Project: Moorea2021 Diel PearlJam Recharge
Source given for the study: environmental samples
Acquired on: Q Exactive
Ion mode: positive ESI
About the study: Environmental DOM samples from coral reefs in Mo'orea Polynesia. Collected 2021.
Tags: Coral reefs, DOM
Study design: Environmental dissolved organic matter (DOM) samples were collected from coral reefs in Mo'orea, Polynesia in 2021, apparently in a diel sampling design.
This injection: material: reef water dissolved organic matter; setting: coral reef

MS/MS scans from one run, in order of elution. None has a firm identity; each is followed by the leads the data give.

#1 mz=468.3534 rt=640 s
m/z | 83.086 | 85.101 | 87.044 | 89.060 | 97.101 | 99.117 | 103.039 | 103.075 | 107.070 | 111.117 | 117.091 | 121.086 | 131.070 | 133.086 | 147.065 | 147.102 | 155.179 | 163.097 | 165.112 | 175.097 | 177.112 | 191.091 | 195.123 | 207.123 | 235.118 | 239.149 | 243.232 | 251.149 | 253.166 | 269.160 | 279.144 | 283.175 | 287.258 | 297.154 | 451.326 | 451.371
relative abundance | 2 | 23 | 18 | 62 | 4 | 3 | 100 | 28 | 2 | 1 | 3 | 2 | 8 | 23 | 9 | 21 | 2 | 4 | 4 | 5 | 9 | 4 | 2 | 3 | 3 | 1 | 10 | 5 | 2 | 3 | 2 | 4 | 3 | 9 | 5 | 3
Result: [M+NH4]+ of C23H46O8; a weak lead is CCCCCCCCCCCOCCOCCOCCOCCOCCOCC(=O)O or something close to it. (p = 0.55).
Candidates for C23H46O8 [M+NH4]+, with the chance of each: CCCCCCCCCCCOCCOCCOCCOCCOCCOCC(=O)O: 0.55 | something else: 0.45
Fragment ions: 85.101 C6H13+ | 87.044 C4H7O2+ | 89.060 C4H9O2+ | 103.039 C4H7O3+ | 103.075 C5H11O2+ | 131.070 C6H11O3+ | 133.086 C6H13O3+ | 147.065 C6H11O4+ | 147.102 C7H15O3+ | 163.097 C7H15O4+ | 165.112 C7H17O4+ | 175.097 C8H15O4+ | 177.112 C8H17O4+ | 243.232 C15H31O2+ | 251.149 C11H23O6+ | 283.175 C12H27O7+ | 297.154 C12H25O8+ | 451.326 C23H47O8+ loss of NH3

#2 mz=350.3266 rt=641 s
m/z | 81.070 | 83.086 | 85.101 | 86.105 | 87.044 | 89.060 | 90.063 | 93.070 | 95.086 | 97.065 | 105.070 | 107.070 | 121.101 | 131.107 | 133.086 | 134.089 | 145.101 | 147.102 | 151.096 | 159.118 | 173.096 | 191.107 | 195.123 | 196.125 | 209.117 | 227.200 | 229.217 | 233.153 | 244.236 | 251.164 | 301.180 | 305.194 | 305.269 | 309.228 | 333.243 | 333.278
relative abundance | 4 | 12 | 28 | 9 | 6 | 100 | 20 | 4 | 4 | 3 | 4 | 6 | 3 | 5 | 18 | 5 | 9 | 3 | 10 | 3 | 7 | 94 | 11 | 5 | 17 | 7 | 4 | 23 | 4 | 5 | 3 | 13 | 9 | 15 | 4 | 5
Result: Composition C19H44NO4+; not identified further. This scan alone may not settle the call.

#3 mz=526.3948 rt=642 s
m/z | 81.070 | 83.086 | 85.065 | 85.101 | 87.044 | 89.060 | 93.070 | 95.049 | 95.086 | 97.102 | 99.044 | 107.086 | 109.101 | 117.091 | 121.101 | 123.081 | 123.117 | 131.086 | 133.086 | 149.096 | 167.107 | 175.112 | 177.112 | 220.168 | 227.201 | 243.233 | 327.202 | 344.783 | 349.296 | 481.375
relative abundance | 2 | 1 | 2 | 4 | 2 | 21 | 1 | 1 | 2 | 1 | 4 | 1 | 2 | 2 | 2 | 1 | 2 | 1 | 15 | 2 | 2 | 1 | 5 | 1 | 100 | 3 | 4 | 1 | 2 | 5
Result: [M+NH4]+ of C26H52O9; a weak lead is CCCCCCCCCCCC(=O)OCCOCCOCCOCCOCCOCCOCCO or something close to it. (p = 0.69).
Candidates for C26H52O9 [M+NH4]+, with the chance of each: CCCCCCCCCCCC(=O)OCCOCCOCCOCCOCCOCCOCCO: 0.69 | something else: 0.31
Fragment ions: 89.060 C4H9O2+ | 133.086 C6H13O3+ | 177.112 C8H17O4+ | 227.201 C14H27O2+ | 481.375 C25H53O8+ loss of CH3NO

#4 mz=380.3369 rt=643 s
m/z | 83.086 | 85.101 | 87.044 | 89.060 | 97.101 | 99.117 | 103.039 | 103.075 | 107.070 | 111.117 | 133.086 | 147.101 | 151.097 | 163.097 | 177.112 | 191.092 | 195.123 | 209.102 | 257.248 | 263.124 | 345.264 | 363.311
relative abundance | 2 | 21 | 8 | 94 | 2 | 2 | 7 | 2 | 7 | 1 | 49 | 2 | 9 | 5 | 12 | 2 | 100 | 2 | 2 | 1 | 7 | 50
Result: Likely 3,6,9,12-Tetraoxatetracosan-1-ol, CCCCCCCCCCCCOCCOCCOCCOCCO or a close isomer (C20H42O5, [M+NH4]+). Likely class: Organooxygen compounds. (p = 0.83).
Candidates for C20H42O5 [M+NH4]+, with the chance of each: 3,6,9,12-Tetraoxatetracosan-1-ol, CCCCCCCCCCCCOCCOCCOCCOCCO: 0.83 | 2-[2-[2-[2-(3-methylundecoxy)ethoxy]ethoxy]ethoxy]ethanol, CCCCCCCCC(C)CCOCCOCCOCCOCCO: 0.06 | something else: 0.11
Fragment ions: 85.101 C6H13+ | 87.044 C4H7O2+ | 103.039 C4H7O3+ | 107.070 C4H11O3+ | 151.097 C6H15O4+ | 163.097 C7H15O4+ | 195.123 C8H19O5+ | 363.311 C20H43O5+ loss of NH3

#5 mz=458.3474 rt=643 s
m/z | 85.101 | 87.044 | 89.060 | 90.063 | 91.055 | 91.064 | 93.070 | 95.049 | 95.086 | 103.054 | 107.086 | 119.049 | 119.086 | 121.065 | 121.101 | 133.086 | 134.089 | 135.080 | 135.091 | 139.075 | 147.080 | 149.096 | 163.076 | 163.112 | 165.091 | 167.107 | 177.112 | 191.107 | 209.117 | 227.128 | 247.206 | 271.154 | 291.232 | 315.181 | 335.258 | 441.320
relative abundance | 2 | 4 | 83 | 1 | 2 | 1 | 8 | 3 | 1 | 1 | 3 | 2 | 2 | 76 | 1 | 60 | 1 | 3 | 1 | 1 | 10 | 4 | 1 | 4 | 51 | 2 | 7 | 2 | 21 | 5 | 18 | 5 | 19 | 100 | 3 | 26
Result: [M+NH4]+ of C25H44O6; a weak lead is CCCCCCCCCc1ccc(OCCOCCOCCOCCOCCO)cc1 or something close to it. Likely class: Benzene and substituted derivatives. (p = 0.51).
Candidates for C25H44O6 [M+NH4]+, with the chance of each: CCCCCCC(C)(C)c1ccc(OCCOCCOCCOCCOCCO)cc1: 0.28 | CCCCCCCCCc1ccc(OCCOCCOCCOCCOCCO)cc1: 0.14 | something else: 0.58
Fragment ions: 93.070 C7H9+ | 121.065 C8H9O+ | 147.080 C10H11O+ | 149.096 C10H13O+ | 163.112 C11H15O+ | 165.091 C10H13O2+ | 209.117 C12H17O3+ | 227.128 C12H19O4+ | 247.206 C17H27O+ | 271.154 C14H23O5+ | 315.181 C16H27O6+ | 441.320 C25H45O6+ loss of NH3

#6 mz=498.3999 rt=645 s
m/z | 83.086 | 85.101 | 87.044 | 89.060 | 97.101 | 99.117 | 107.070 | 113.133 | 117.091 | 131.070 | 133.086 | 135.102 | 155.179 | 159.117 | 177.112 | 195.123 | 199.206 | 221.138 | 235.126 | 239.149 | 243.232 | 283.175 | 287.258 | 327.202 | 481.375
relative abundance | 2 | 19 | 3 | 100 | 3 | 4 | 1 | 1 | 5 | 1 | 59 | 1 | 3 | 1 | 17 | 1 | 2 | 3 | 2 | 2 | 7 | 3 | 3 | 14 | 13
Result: [M+NH4]+ of C25H52O8; a weak lead is CCCCCCCCCCCOCCOCCOCCOCCOCCOCCOCCO or something close to it. Likely class: Organooxygen compounds. (p = 0.56).
Candidates for C25H52O8 [M+NH4]+, with the chance of each: CCCCCCCCCCCOCCOCCOCCOCCOCCOCCOCCO: 0.56 | something else: 0.44
Fragment ions: 85.101 C6H13+ | 89.060 C4H9O2+ | 117.091 C6H13O2+ | 133.086 C6H13O3+ | 177.112 C8H17O4+ | 243.232 C15H31O2+ | 327.202 C14H31O8+ | 481.375 C25H53O8+ loss of NH3

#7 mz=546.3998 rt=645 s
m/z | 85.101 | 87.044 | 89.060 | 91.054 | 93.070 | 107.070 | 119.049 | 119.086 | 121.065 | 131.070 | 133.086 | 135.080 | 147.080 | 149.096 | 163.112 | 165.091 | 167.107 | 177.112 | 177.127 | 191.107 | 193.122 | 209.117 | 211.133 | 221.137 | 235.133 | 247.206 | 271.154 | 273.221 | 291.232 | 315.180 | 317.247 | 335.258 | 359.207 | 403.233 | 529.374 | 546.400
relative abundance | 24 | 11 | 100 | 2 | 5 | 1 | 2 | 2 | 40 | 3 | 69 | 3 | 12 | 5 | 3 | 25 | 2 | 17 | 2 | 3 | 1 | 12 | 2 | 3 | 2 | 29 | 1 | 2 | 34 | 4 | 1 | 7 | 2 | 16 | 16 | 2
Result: [M+NH4]+ of C29H52O8; a weak lead is CCCCCCCCCc1ccc(OCCOCCOCCOCCOCCOCCOCCO)cc1 or something close to it. (p = 0.52).
Candidates for C29H52O8 [M+NH4]+, with the chance of each: CCCCCCCCCc1ccc(OCCOCCOCCOCCOCCOCCOCCO)cc1: 0.22 | CCCCCCC(C)(C)c1ccc(OCCOCCOCCOCCOCCOCCOCCO)cc1: 0.18 | something else: 0.60
Fragment ions: 85.101 C6H13+ | 87.044 C4H7O2+ | 93.070 C7H9+ | 121.065 C8H9O+ | 147.080 C10H11O+ | 149.096 C10H13O+ | 165.091 C10H13O2+ | 209.117 C12H17O3+ | 247.206 C17H27O+ | 291.232 C19H31O2+ | 403.233 C20H35O8+ | 529.374 C29H53O8+ loss of NH3 | 546.400 C29H56NO8+ precursor

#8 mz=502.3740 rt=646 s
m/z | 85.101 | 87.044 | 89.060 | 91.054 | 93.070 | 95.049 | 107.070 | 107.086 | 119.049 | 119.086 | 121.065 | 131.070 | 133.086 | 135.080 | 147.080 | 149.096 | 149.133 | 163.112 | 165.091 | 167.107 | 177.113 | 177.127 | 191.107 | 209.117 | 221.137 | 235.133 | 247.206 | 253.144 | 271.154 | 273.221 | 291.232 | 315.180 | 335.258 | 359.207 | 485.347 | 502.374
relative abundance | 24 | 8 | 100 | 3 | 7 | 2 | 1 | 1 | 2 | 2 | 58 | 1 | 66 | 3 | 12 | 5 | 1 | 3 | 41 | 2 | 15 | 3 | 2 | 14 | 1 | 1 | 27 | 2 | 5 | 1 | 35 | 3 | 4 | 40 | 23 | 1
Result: [M+NH4]+ of C27H48O7; a weak lead is CCCCCCCCCc1ccc(OCCOCCOCCOCCOCCOCCO)cc1 or something close to it. Likely class: Benzene and substituted derivatives. (p = 0.51).
Candidates for C27H48O7 [M+NH4]+, with the chance of each: CCCCCCC(C)(C)c1ccc(OCCOCCOCCOCCOCCOCCO)cc1: 0.21 | CCCCCCCCCc1ccc(OCCOCCOCCOCCOCCOCCO)cc1: 0.14 | something else: 0.65
Fragment ions: 85.101 C6H13+ | 87.044 C4H7O2+ | 93.070 C7H9+ | 121.065 C8H9O+ | 147.080 C10H11O+ | 149.096 C10H13O+ | 165.091 C10H13O2+ | 209.117 C12H17O3+ | 247.206 C17H27O+ | 271.154 C14H23O5+ | 359.207 C18H31O7+ | 485.347 C27H49O7+ loss of NH3 | 502.374 C27H52NO7+ precursor

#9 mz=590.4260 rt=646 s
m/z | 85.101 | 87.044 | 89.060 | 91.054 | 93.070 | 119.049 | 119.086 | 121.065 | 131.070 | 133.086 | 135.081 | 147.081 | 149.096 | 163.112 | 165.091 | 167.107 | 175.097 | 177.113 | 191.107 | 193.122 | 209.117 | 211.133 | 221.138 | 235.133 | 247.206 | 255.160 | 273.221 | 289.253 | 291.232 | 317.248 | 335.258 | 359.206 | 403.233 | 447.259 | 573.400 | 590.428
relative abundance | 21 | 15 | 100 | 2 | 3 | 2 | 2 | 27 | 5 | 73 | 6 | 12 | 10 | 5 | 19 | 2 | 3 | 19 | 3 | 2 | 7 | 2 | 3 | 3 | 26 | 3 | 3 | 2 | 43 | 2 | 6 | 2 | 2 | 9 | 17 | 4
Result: [M+NH4]+ of C31H56O9; a weak lead is CCCCCCCCCc1ccc(OCCOCCOCCOCCOCCOCCOCCOCCO)cc1 or something close to it. Likely class: Phenol ethers. (p = 0.52).
Candidates for C31H56O9 [M+NH4]+, with the chance of each: CCCCCCCCCc1ccc(OCCOCCOCCOCCOCCOCCOCCOCCO)cc1: 0.30 | CCCCCCC(C)(C)c1ccc(OCCOCCOCCOCCOCCOCCOCCOCCO)cc1: 0.20 | something else: 0.50
Fragment ions: 85.101 C6H13+ | 87.044 C4H7O2+ | 121.065 C8H9O+ | 131.070 C6H11O3+ | 135.081 C9H11O+ | 147.081 C10H11O+ | 149.096 C10H13O+ | 163.112 C11H15O+ | 165.091 C10H13O2+ | 209.117 C12H17O3+ | 247.206 C17H27O+ | 291.232 C19H31O2+ | 447.259 C22H39O9+ | 573.400 C31H57O9+ loss of NH3 | 590.428 C31H60NO9+ precursor

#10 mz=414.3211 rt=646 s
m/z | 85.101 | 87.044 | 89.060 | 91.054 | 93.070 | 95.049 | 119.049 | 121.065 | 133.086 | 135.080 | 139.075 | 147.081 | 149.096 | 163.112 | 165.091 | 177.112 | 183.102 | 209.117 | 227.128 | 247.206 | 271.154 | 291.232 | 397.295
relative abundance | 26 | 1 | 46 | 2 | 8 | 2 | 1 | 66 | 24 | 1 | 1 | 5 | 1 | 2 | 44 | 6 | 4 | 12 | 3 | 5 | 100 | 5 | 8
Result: C23H44NO5+; most likely C23H40O5 as [M+NH4]+. No structure assigned. (p = 1.00).
Candidates for C23H40O5 [M+NH4]+, with the chance of each: CCCCCCC(C)(C)c1ccc(OCCOCCOCCOCCO)cc1: 0.30 | something else: 0.70
Fragment ions: 85.101 C6H13+ | 93.070 C7H9+ | 121.065 C8H9O+ | 147.081 C10H11O+ | 165.091 C10H13O2+ | 183.102 C10H15O3+ | 209.117 C12H17O3+ | 271.154 C14H23O5+ | 397.295 C23H41O5+ loss of NH3

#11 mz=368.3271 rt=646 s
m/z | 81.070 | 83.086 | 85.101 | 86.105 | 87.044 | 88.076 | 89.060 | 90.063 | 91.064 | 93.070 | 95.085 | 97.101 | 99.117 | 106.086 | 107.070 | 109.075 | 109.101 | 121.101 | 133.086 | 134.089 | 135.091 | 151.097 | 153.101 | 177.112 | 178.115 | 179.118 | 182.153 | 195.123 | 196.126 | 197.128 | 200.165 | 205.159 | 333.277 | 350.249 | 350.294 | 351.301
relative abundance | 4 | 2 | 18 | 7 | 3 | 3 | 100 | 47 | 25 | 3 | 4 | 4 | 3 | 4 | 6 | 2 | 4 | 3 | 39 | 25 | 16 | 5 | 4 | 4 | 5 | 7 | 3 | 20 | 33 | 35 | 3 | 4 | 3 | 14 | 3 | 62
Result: Ion formula probably C21H42N3O2+.

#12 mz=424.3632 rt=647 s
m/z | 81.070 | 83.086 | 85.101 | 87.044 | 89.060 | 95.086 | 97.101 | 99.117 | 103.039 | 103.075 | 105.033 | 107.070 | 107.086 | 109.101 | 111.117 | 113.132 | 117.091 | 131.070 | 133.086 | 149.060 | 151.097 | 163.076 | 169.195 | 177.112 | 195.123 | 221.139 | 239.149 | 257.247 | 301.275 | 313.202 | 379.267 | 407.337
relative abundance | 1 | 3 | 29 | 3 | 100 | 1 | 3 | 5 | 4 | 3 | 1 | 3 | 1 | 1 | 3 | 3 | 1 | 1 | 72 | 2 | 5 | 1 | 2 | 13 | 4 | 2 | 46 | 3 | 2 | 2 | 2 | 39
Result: Likely Laureth-5, CCCCCCCCCCCCOCCOCCOCCOCCOCCO or a close isomer (C22H46O6, [M+NH4]+). Likely class: Organooxygen compounds. (p = 0.82).
Candidates for C22H46O6 [M+NH4]+, with the chance of each: Laureth-5, CCCCCCCCCCCCOCCOCCOCCOCCOCCO: 0.82 | something else: 0.18
Fragment ions: 85.101 C6H13+ | 99.117 C7H15+ | 103.039 C4H7O3+ | 151.097 C6H15O4+ | 195.123 C8H19O5+ | 239.149 C10H23O6+ | 407.337 C22H47O6+ loss of NH3

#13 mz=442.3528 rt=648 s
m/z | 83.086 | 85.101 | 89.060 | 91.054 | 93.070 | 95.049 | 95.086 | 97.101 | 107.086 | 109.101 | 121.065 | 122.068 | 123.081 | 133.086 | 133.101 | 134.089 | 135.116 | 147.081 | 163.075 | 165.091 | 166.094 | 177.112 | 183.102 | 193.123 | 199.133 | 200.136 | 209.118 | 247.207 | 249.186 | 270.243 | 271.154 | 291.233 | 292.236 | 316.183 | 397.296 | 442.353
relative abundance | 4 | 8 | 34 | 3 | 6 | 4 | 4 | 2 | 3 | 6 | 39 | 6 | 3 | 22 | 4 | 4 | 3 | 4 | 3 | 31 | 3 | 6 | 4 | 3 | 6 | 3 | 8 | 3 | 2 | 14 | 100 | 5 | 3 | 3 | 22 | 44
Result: C25H48NO5+; most likely C25H44O5 as [M+NH4]+. No structure assigned. (p = 0.87).
Fragment ions: 83.086 C6H11+ | 85.101 C6H13+ | 93.070 C7H9+ | 95.049 C6H7O+ | 95.086 C7H11+ | 109.101 C8H13+ | 121.065 C8H9O+ | 165.091 C10H13O2+ | 199.133 C11H19O3+ | 209.118 C12H17O3+ | 270.243 C16H32NO2+ | 271.154 C14H23O5+ | 397.296 C23H41O5+ loss of C2H7N | 442.353 C25H48NO5+ precursor

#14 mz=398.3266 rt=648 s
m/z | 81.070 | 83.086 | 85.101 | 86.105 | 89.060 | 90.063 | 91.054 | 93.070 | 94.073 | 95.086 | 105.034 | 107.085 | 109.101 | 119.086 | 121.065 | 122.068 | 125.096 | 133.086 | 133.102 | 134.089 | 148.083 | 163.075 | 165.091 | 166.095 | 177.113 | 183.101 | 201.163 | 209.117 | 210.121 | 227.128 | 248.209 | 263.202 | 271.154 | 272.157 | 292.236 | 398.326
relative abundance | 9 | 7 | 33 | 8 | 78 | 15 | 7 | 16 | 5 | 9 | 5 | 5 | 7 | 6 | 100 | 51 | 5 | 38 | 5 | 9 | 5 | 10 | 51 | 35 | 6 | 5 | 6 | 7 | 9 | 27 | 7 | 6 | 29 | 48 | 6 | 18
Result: Ion formula probably C23H44NO4+. This scan alone may not settle the call. (p = 0.82).
Fragment ions: 81.070 C6H9+ | 83.086 C6H11+ | 85.101 C6H13+ | 91.054 C7H7+ | 93.070 C7H9+ | 95.086 C7H11+ | 105.034 C7H5O+ | 107.085 C8H11+ | 109.101 C8H13+ | 119.086 C9H11+ | 121.065 C8H9O+ | 125.096 C8H13O+ | 133.102 C10H13+ | 163.075 C10H11O2+ | 165.091 C10H13O2+ | 183.101 C10H15O3+ | 201.163 C15H21+ | 209.117 C12H17O3+ | 227.128 C12H19O4+ | 398.326 C23H44NO4+ precursor

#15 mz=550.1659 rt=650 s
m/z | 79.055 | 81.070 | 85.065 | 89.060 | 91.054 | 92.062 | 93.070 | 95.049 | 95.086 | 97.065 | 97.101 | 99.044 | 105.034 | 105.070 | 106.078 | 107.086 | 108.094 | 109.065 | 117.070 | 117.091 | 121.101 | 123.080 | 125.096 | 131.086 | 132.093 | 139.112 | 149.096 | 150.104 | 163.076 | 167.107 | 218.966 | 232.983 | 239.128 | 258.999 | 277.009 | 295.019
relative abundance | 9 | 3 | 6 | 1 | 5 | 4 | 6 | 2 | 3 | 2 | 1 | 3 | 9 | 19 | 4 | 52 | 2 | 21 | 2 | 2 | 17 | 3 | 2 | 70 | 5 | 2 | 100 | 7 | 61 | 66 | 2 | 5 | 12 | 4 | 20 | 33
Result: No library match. Formula: undetermined. Low-mass fragments fit 149.096 C10H13O+, 131.086 C10H11+, 121.101 C9H13+, 109.065 C7H9O+, 107.086 C8H11+, 105.070 C8H9+, 93.070 C7H9+, 91.054 C7H7+, 85.065 C5H9O+, 79.055 C6H7+.

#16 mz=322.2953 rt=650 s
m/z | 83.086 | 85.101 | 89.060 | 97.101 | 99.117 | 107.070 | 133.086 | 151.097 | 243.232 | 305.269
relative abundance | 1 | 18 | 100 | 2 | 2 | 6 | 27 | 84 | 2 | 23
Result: [M+NH4]+ of C17H36O4; a weak lead is 2-[2-(2-undecoxyethoxy)ethoxy]ethanol, CCCCCCCCCCCOCCOCCOCCO or something close to it. Likely class: Organooxygen compounds. (p = 0.69).
Candidates for C17H36O4 [M+NH4]+, with the chance of each: 2-[2-(2-undecoxyethoxy)ethoxy]ethanol, CCCCCCCCCCCOCCOCCOCCO: 0.69 | 2-[2-[2-(9-methyldecoxy)ethoxy]ethoxy]ethanol, CC(C)CCCCCCCCOCCOCCOCCO: 0.07 | something else: 0.24
Fragment ions: 85.101 C6H13+ | 107.070 C4H11O3+ | 151.097 C6H15O4+ | 305.269 C17H37O4+ loss of NH3
